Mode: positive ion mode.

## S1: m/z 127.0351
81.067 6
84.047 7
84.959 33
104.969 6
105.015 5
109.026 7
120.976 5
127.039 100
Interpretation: Likely inorganic or metal-containing ion. This scan alone may not settle the call. Retention time: 50 s.

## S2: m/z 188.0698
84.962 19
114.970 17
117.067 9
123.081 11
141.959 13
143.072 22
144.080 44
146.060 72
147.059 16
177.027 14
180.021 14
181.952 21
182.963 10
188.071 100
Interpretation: Best ion formula, uncertain: C11H10NO2+. Retention time: 55 s.

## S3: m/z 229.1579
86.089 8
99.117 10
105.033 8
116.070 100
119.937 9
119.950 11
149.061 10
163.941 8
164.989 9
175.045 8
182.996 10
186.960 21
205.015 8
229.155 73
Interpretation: Fragments with one fitting formula: 99.117 C7H15+. No confident formula. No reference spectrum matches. Retention time: 63 s.

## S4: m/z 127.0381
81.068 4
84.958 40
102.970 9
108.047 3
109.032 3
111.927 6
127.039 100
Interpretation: Likely inorganic or metal-containing ion. Retention time: 71 s.

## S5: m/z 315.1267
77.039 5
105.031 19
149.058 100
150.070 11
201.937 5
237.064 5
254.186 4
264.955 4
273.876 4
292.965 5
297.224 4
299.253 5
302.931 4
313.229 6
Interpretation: Tentative formulas, best first: C16H19N4OS+ 0.09. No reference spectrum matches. Retention time: 74 s.

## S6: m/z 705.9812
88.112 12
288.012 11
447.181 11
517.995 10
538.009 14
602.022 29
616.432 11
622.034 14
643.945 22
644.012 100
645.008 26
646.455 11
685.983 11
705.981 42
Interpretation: Fragments with one fitting formula: 88.112 C5H14N+. No confident formula. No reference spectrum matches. Retention time: 74 s.

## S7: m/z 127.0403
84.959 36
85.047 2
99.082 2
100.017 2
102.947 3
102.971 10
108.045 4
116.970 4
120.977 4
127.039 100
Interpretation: Likely inorganic or metal-containing ion. This scan alone may not settle the call. Retention time: 75 s.

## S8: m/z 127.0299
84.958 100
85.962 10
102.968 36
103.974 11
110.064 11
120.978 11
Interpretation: Likely inorganic or metal-containing ion. Retention time: 76 s.

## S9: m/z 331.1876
136.005 9
137.138 11
142.127 9
149.059 100 C9H9O2+ loss of C9H19NaO2
150.067 11 C9H10O2+•
163.025 9
188.112 7
188.129 11
232.924 7
239.049 11
263.084 7
284.998 8
308.911 7
309.896 10
Interpretation: [M+Na]+ of C18H28O4; best candidate, uncertain: 2-(2-heptoxyethoxy)ethyl benzoate, CCCCCCCOCCOCCOC(=O)c1ccccc1. This scan alone may not settle the call. Retention time: 79 s.
Chance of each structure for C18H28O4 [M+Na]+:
53% 2-(2-heptoxyethoxy)ethyl benzoate, CCCCCCCOCCOCCOC(=O)c1ccccc1
47% not listed

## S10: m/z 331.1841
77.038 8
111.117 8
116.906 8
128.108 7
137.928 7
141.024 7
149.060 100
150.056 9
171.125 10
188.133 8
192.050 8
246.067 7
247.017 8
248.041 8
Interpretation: Fragments with one fitting formula: 111.117 C8H15+, 77.038 C6H5+. No confident formula. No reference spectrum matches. Retention time: 81 s.

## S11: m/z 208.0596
93.088 9
125.982 8 C4NO4+ loss of C6H10
143.993 7
157.022 7
161.993 9
162.055 100 C9H8NO2+ loss of CH2O2
163.058 18
165.110 12
173.101 12
174.982 9
184.965 9
184.985 7
190.050 26 C10H8NO3+ loss of H2O
192.109 10
Interpretation: C10H10NO4+; most likely C10H9NO4 as [M+H]+. No structure assigned. This scan alone may not settle the call. Retention time: 87 s.

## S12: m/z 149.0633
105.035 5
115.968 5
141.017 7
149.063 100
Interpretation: Best ion formula, uncertain: C6H13O2S+. This scan alone may not settle the call. Retention time: 116 s.

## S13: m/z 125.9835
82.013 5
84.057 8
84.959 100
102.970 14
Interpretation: Likely inorganic or metal-containing ion. Retention time: 140 s.

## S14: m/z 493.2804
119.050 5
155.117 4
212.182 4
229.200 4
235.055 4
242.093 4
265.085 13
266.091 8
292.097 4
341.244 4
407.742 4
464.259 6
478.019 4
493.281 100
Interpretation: Composition C28H37N4O4+; not identified further. This scan alone may not settle the call. Retention time: 148 s.

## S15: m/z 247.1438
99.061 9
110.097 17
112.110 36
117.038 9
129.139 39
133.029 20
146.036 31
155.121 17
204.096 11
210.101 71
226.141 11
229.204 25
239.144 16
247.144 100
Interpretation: Best ion formula, uncertain: C14H19N2O2+. This scan alone may not settle the call. Retention time: 151 s.

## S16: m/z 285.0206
92.049 17 C6H6N+ loss of C4H4ClN3O2S
108.044 20 C6H6NO+ loss of C4H4ClN3OS
130.015 6
133.084 3
156.011 100 C6H6NO2S+ loss of C4H4ClN3
156.042 3
156.144 3
157.016 8
213.135 3
233.992 3
234.036 4
240.095 3
269.149 3
285.018 46 C10H10ClN4O2S+ precursor
Interpretation: [M+H]+ of C10H9ClN4O2S; best candidate, uncertain: Sulfachloropyridazine, Nc1ccc(S(=O)(=O)Nc2ccc(Cl)nn2)cc1. Likely class: Benzene and substituted derivatives. This scan alone may not settle the call. Retention time: 153 s.
Chance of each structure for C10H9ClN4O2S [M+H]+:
52% Sulfachloropyridazine, Nc1ccc(S(=O)(=O)Nc2ccc(Cl)nn2)cc1
27% Sulfaclozine, Nc1ccc(S(=O)(=O)Nc2cncc(Cl)n2)cc1
21% not listed

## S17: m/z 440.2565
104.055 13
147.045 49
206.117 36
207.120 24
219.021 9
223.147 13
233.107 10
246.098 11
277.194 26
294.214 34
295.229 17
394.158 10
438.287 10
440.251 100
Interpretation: Composition C25H34N3O4+; not identified further. This scan alone may not settle the call. Retention time: 153 s.

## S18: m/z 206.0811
118.064 25
130.065 45 C9H8N+ indolylmethyl (quinolinium)
131.075 9
132.093 6 C10H12+•
143.067 6
144.083 13
146.060 12 C9H8NO+ loss of C2H4O2
147.075 7
160.075 51 C10H10NO+ loss of CH2O2
161.078 10
170.061 22
188.070 48 C11H10NO2+ loss of H2O
189.074 15
206.081 100 C11H12NO3+ precursor
Interpretation: Likely Indolelactic acid, O=C(O)C(O)Cc1c[nH]c2ccccc12 (C11H11NO3, [M+H]+). Likely class: Indoles and derivatives. This scan alone may not settle the call. Retention time: 155 s.
Chance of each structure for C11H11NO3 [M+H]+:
85% Indolelactic acid, O=C(O)C(O)Cc1c[nH]c2ccccc12
15% not listed

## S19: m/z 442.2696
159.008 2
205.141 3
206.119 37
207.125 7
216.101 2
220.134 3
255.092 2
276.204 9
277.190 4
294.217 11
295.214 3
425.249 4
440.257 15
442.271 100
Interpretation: Best ion formula, uncertain: C25H36N3O4+. This scan alone may not settle the call. Retention time: 156 s.

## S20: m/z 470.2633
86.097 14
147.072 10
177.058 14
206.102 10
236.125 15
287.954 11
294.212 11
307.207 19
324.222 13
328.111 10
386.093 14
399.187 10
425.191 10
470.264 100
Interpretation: Best ion formula, uncertain: C26H36N3O5+. This scan alone may not settle the call. Retention time: 166 s.

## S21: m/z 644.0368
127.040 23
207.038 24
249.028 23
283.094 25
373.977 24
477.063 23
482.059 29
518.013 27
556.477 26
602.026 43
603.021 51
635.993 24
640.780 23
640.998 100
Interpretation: Neutral losses: C2H2O to 602.026. Fragments with one fitting formula: 127.040 C6H7O3+. No confident formula. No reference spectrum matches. Retention time: 175 s.

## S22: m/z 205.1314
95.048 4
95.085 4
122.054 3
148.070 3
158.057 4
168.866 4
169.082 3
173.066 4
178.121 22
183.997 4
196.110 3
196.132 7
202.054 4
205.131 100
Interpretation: Composition C10H18N2NaO+; not identified further. This scan alone may not settle the call. Retention time: 182 s.

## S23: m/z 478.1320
85.029 26
148.074 10
162.056 9
228.097 18
256.098 26 C15H14NO3+
258.114 9
274.105 17 C12H18O7+•
284.090 24 C16H14NO4+ loss of C6H10O7
290.956 9
302.103 100 C16H16NO5+ loss of C6H8O6
303.104 40
313.214 9
379.948 9
478.127 18
Interpretation: Best ion formula, uncertain: C22H24NO11+. This scan alone may not settle the call. Retention time: 182 s.

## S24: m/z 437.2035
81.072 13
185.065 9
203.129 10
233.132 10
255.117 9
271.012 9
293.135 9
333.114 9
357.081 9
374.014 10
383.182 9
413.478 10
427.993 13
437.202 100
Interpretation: Best ion formula, uncertain: C23H30N2NaO5+. This scan alone may not settle the call. Retention time: 183 s.

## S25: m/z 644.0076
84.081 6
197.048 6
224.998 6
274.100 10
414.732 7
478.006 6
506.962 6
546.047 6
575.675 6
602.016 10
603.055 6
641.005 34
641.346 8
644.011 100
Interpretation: Fragments with one fitting formula: 84.081 C5H10N+. Often a marker: 84.081 (lysine or pipecolate immonium); isomers are possible. No confident formula. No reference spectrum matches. Retention time: 186 s.

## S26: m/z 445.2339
137.040 9
137.060 39 C8H9O2+
138.063 8
156.079 8
210.095 7
250.143 56 C14H20NO3+ loss of C10H13NO3
251.146 9
267.175 38 C19H23O+ loss of C5H10N2O5
322.940 7
365.928 8
425.119 7
436.244 7
443.337 7
445.234 100 C24H33N2O6+ precursor
Interpretation: C24H33N2O6+; most likely C24H32N2O6 as [M+H]+. No structure assigned. Retention time: 187 s.
Chance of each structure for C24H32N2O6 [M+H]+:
39% JBIR-94, COc1cc(CCC(=O)NCCCCNC(=O)CCc2ccc(O)c(OC)c2)ccc1O
61% not listed

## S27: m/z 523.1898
143.089 11 C8H15S+
177.058 20 C7H13O3S+
220.101 12 C9H18NO3S+
255.114 43 C15H15N2O2+
280.866 12
283.106 31 C16H15N2O3+
301.119 100 C16H17N2O4+
302.123 12
330.156 15 C18H22N2O4+•
347.159 28
389.078 12
441.202 11 C24H29N2O6+ loss of C4H2S
443.054 13
459.132 12
Interpretation: Best ion formula, uncertain: C28H31N2O6S+. Retention time: 188 s.
Chance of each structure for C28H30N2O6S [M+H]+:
30% Cc1ccc(S(=O)(=O)NCCCCC(NC(=O)OCC2c3ccccc3-c3ccccc32)C(=O)O)cc1
11% Cc1ccc(S(=O)(=O)NC(CCCCNC(=O)OCC2c3ccccc3-c3ccccc32)C(=O)O)cc1
59% not listed

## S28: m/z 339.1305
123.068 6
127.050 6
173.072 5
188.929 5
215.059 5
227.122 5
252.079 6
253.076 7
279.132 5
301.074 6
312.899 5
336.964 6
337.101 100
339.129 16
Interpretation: Best ion formula, uncertain: C17H20N2NaO4+. This ion alone may not settle the call. Much of the strong signal is not assigned to this ion. Retention time: 193 s.

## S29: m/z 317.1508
134.056 20
148.076 57 C9H10NO+ loss of C8H11NO3
149.060 100 C9H9O2+ loss of C8H12N2O2
150.059 9
166.087 72 C9H12NO2+ loss of C8H9NO2
167.087 13
194.083 55 C13H10N2+•
196.091 11
256.099 28
271.145 24 C16H19N2O2+ loss of CH2O2
289.161 8
299.140 49
300.146 16
302.101 14
Interpretation: Composition C17H21N2O4+; not identified further. This scan alone may not settle the call. Retention time: 193 s.

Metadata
Species: Homo sapiens
Instrument: impact
Study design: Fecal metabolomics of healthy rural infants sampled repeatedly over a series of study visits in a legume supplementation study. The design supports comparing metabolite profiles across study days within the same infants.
Material: feces
Time: day 12
Clinical group: healthy
Extract: ethanol-water (9:1)
Method: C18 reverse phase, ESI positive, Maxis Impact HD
Project: Malawi Legume Study
MassIVE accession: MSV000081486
